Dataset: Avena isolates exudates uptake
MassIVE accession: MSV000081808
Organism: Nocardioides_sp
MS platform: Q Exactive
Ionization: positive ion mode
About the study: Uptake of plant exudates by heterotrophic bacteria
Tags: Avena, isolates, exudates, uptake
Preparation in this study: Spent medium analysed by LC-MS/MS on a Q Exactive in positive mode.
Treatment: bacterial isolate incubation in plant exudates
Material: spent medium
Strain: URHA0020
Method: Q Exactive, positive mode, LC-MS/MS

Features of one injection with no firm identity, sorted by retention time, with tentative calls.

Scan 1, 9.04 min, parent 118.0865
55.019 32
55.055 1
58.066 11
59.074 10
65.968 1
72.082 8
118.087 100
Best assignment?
Fragments with one fitting formula: 72.082 C4H10N+, 58.066 C3H8N+. No confident formula. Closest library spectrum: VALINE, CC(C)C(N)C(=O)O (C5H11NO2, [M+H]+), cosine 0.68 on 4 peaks; too weak to name it.

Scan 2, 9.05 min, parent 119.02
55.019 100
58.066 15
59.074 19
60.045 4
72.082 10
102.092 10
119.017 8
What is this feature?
No confident formula. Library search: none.

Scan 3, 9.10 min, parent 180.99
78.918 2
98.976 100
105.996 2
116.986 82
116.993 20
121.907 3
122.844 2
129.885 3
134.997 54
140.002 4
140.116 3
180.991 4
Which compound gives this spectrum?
Reads as calcium adduct ion (CaC2H7NO6+). Confidence 0.71.
